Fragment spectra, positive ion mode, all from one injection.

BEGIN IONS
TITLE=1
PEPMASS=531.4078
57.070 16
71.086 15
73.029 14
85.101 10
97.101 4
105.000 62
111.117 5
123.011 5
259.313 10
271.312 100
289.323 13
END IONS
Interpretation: Fragments with one fitting formula: 85.101 C6H13+, 73.029 C3H5O2+, 71.086 C5H11+, 57.070 C4H9+. Retention 1137 s. Collision energy 27.5.

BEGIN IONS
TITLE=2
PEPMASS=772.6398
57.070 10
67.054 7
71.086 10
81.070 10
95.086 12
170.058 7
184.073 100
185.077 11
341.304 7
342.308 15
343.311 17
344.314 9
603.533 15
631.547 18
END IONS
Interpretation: Fragments with one fitting formula: 95.086 C7H11+, 81.070 C6H9+, 71.086 C5H11+, 67.054 C5H7+, 57.070 C4H9+. The spectrum may be mixed. Retention 1138 s. Collision energy 27.5.

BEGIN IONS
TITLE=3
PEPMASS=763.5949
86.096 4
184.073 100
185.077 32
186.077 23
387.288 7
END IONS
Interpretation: Tentative composition C41H84N2O8P+. Retention 1138 s. Collision energy 27.5.
Annotated peaks: m/z 86.096 C5H12N+; m/z 387.288 C25H39O3+

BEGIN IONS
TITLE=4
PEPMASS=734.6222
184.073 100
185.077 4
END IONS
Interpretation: Lipid SM 36:0;O2 (C41H85N2O6P, [M+H]+); chains and positions are not fixed. The selected precursor is its M+1 isotope peak. The spectrum may be mixed. Retention 1142 s. Collision energy 27.5.

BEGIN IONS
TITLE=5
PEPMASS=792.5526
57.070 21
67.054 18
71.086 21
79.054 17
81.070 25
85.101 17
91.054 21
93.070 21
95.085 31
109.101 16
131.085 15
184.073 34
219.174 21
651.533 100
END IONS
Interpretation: Tentative composition C45H79NO8P+. Likely class: Glycerophospholipids. Retention 1144 s. Collision energy 27.5.
Annotated peaks: m/z 57.070 C4H9+; m/z 67.054 C5H7+; m/z 71.086 C5H11+; m/z 79.054 C6H7+; m/z 81.070 C6H9+; m/z 85.101 C6H13+; m/z 91.054 C7H7+; m/z 93.070 C7H9+; m/z 95.085 C7H11+; m/z 109.101 C8H13+; m/z 131.085 C10H11+; m/z 219.174 C15H23O+; m/z 651.533 C43H71O4+

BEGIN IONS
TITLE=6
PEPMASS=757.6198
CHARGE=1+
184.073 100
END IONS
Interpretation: C43H86N2O6P+; most likely C43H85N2O6P as [M+H]+. No structure assigned. Likely class: Sphingolipids. Retention 1144 s. Collision energy 27.5.

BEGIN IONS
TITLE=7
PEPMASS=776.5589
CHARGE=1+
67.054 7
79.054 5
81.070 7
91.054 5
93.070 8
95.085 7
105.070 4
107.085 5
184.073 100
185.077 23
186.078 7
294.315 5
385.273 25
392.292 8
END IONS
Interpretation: Tentative composition C45H79NO7P+. Likely class: Glycerophospholipids. Retention 1145 s. Collision energy 27.5.
Annotated peaks: m/z 67.054 C5H7+; m/z 79.054 C6H7+; m/z 81.070 C6H9+; m/z 91.054 C7H7+; m/z 93.070 C7H9+; m/z 95.085 C7H11+; m/z 105.070 C8H9+; m/z 107.085 C8H11+; m/z 294.315 C20H40N+; m/z 385.273 C25H37O3+; m/z 392.292 C20H43NO4P+

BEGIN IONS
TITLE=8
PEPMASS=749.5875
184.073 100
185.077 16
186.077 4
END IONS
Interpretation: Tentatively the lipid PC 33:0 (C41H82NO8P, [M+H]+). The selected precursor is its M+1 isotope peak. Retention 1145 s. Collision energy 27.5.

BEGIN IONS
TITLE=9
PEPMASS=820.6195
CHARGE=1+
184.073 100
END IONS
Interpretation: C48H87NO7P+; most likely C48H86NO7P as [M+H]+. No structure assigned. Likely class: Glycerophospholipids. Retention 1146 s. Collision energy 27.5.

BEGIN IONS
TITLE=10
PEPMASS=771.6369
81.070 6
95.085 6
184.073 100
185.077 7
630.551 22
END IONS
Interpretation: Tentatively the lipid SM 39:2;O2 (C44H87N2O6P, [M+H]+). The spectrum may be mixed. Retention 1146 s. Collision energy 27.5.
Annotated peaks: m/z 81.070 C6H9+; m/z 95.085 C7H11+

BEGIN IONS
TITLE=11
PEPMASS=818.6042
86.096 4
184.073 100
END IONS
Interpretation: C48H85NO7P+; most likely C48H84NO7P as [M+H]+. No structure assigned. Likely class: Glycerophospholipids. Retention 1147 s. Collision energy 27.5.
Annotated peaks: m/z 86.096 C5H12N+

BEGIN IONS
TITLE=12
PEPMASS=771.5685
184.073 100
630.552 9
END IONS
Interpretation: Tentative composition C42H80N2O8P+. The spectrum may be mixed. Retention 1148 s. Collision energy 27.5.

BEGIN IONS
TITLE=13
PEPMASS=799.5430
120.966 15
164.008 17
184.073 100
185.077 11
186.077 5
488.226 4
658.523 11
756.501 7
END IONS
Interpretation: Tentative composition C45H78NNaO7P+. Likely class: Glycerophospholipids. The selected precursor is its M+1 isotope peak. Retention 1149 s. Collision energy 27.5.

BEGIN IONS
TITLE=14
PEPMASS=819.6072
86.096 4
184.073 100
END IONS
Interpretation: Probably PC O-40:7, C48H84NO7P, as [M+H]+. The selected precursor is its M+1 isotope peak. Retention 1149 s. Collision energy 27.5.

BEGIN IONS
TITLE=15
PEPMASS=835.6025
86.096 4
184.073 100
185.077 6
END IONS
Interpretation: Lipid PC 40:6 (C48H84NO8P, [M+H]+); chains and positions are not fixed. The selected precursor is its M+1 isotope peak. Retention 1150 s. Collision energy 27.5.

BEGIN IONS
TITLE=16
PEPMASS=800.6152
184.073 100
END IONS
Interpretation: Tentative composition C45H87NO8P+. Likely class: Glycerophospholipids. Retention 1150 s. Collision energy 27.5.

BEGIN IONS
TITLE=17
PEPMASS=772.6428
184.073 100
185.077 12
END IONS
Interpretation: Probably SM 39:2;O2, C44H87N2O6P, as [M+H]+. The selected precursor is its M+1 isotope peak. Retention 1150 s. Collision energy 27.5.

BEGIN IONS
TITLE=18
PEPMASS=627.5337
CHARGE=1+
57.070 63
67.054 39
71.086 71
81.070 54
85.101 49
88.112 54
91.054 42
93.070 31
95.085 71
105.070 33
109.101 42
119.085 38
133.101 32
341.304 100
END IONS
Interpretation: Tentative composition C41H71O4+. Retention 1151 s. Collision energy 27.5.
Annotated peaks: m/z 57.070 C4H9+; m/z 67.054 C5H7+; m/z 71.086 C5H11+; m/z 81.070 C6H9+; m/z 85.101 C6H13+; m/z 91.054 C7H7+; m/z 93.070 C7H9+; m/z 95.085 C7H11+; m/z 105.070 C8H9+; m/z 109.101 C8H13+; m/z 119.085 C9H11+; m/z 133.101 C10H13+; m/z 341.304 C21H41O3+

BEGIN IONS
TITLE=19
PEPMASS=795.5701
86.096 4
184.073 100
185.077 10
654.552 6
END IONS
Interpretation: Tentative composition C45H81NO8P+. The selected precursor is its M+1 isotope peak. The spectrum may be mixed. Retention 1153 s. Collision energy 27.5.

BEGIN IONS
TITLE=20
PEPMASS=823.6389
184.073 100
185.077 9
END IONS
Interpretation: Lipid PC O-40:5 (C48H88NO7P, [M+H]+); chains and positions are not fixed. The selected precursor is its M+1 isotope peak. Retention 1154 s. Collision energy 27.5.

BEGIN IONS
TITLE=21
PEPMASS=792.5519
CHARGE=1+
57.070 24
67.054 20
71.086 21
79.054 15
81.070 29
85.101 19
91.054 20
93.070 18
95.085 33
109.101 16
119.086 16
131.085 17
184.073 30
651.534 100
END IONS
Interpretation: Tentative composition C45H79NO8P+. Likely class: Glycerophospholipids. Retention 1155 s. Collision energy 27.5.
Annotated peaks: m/z 57.070 C4H9+; m/z 67.054 C5H7+; m/z 71.086 C5H11+; m/z 79.054 C6H7+; m/z 81.070 C6H9+; m/z 85.101 C6H13+; m/z 91.054 C7H7+; m/z 93.070 C7H9+; m/z 95.085 C7H11+; m/z 109.101 C8H13+; m/z 119.086 C9H11+; m/z 131.085 C10H11+; m/z 651.534 C43H71O4+

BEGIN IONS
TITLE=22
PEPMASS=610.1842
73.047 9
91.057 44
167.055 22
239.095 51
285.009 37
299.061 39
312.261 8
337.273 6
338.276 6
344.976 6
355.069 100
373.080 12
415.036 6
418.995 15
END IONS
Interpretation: Reads as siloxane background ion. Retention 1155 s. Collision energy 27.5.

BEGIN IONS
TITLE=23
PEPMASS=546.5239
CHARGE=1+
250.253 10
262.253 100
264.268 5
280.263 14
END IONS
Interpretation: Tentatively the lipid Cer 36:2;O2 (C36H69NO3, [M+H-H2O]+). Retention 1156 s. Collision energy 27.5.
Annotated peaks: m/z 250.253 C17H32N+; m/z 262.253 C18H32N+; m/z 264.268 C18H34N+; m/z 280.263 C18H34NO+

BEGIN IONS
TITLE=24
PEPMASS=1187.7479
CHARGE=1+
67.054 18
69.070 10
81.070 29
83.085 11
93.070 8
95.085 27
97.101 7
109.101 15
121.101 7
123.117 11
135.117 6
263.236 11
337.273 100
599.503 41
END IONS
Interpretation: Tentatively 1,2,2'-trilinoleoyl-,1'-monolysocardiolipin, CCCCCC=CCC=CCCCCCCCC(=O)OCC(COP(=O)(O)OCC(O)COP(=O)(O)OCC(CO)OC(=O)CCCCCCCC=CCC=CCCCCC)OC(=O)CCCCCCCC=CCC=CCCCCC or a related isomer (C63H112O16P2, [M+H]+). Retention 1157 s. Collision energy 27.5.
Ranked candidates for C63H112O16P2 [M+H]+: 30% CCCCCC=CCC=CCCCCCCCC(=O)OCC(O)COP(=O)(O)OCC(O)COP(=O)(O)OCC(COC(=O)CCCCCCCC=CCC=CCCCCC)OC(=O)CCCCCCCC=CCC=CCCCCC; 11% 1,2,2'-trilinoleoyl-,1'-monolysocardiolipin, CCCCCC=CCC=CCCCCCCCC(=O)OCC(COP(=O)(O)OCC(O)COP(=O)(O)OCC(CO)OC(=O)CCCCCCCC=CCC=CCCCCC)OC(=O)CCCCCCCC=CCC=CCCCCC; 3% CCCCCC=CCC=CCC=CCCCCCCC(=O)OCC(COP(=O)(O)OCC(O)COP(=O)(O)OCC(O)COC(=O)CCCCCCCC=CCC=CCCCCC)OC(=O)CCCCCCCC=CCCCCCC; 56% not listed
Annotated peaks: m/z 67.054 C5H7+; m/z 69.070 C5H9+; m/z 81.070 C6H9+; m/z 83.085 C6H11+; m/z 93.070 C7H9+; m/z 95.085 C7H11+; m/z 97.101 C7H13+; m/z 109.101 C8H13+; m/z 121.101 C9H13+; m/z 123.117 C9H15+; m/z 135.117 C10H15+; m/z 263.236 C18H31O+; m/z 337.273 C21H37O3+

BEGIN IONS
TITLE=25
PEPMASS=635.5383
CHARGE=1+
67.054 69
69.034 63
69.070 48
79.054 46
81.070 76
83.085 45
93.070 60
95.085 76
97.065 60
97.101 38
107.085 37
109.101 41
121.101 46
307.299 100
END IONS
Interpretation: Tentative composition C43H71O3+. Retention 1160 s. Collision energy 27.5.
Annotated peaks: m/z 67.054 C5H7+; m/z 69.034 C4H5O+; m/z 69.070 C5H9+; m/z 79.054 C6H7+; m/z 81.070 C6H9+; m/z 83.085 C6H11+; m/z 93.070 C7H9+; m/z 95.085 C7H11+; m/z 97.065 C6H9O+; m/z 97.101 C7H13+; m/z 107.085 C8H11+; m/z 109.101 C8H13+; m/z 121.101 C9H13+; m/z 307.299 C21H39O+

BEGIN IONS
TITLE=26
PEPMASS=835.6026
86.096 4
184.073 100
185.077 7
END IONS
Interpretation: Lipid PC 40:6 (C48H84NO8P, [M+H]+); chains and positions are not fixed. The selected precursor is its M+1 isotope peak. Retention 1161 s. Collision energy 27.5.

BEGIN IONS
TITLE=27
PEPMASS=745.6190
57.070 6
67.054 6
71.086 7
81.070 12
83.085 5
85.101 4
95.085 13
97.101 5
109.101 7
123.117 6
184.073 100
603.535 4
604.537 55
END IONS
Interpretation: Probably SM 37:1;O2, C42H85N2O6P, as [M+H]+. The spectrum may be mixed. Retention 1161 s. Collision energy 27.5.
Annotated peaks: m/z 57.070 C4H9+; m/z 67.054 C5H7+; m/z 71.086 C5H11+; m/z 81.070 C6H9+; m/z 83.085 C6H11+; m/z 85.101 C6H13+; m/z 95.085 C7H11+; m/z 97.101 C7H13+; m/z 109.101 C8H13+; m/z 123.117 C9H15+

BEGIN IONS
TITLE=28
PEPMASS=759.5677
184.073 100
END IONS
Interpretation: Probably PC 34:2, C42H80NO8P, as [M+H]+. The selected precursor is its M+1 isotope peak. Retention 1162 s. Collision energy 27.5.

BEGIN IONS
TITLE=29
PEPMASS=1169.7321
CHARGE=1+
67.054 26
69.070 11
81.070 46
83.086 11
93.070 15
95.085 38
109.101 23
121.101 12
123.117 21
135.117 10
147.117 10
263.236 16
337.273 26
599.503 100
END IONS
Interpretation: Tentative composition C63H111O15P2+. Another ion of the same compound would help confirm this. Retention 1164 s. Collision energy 27.5.
Annotated peaks: m/z 67.054 C5H7+; m/z 69.070 C5H9+; m/z 81.070 C6H9+; m/z 83.086 C6H11+; m/z 93.070 C7H9+; m/z 95.085 C7H11+; m/z 109.101 C8H13+; m/z 121.101 C9H13+; m/z 123.117 C9H15+; m/z 135.117 C10H15+; m/z 147.117 C11H15+; m/z 263.236 C18H31O+; m/z 337.273 C21H37O3+

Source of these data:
Mass spectrometer: Thermo Q Exactive Orbitrap
Study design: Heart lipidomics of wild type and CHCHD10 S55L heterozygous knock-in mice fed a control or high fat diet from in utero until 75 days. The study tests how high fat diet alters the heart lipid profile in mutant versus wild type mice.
Run type: pooled QC
Method: positive mode
Sample: sample source: Heart; material: Heart; treatment: High Fat Diet
Project: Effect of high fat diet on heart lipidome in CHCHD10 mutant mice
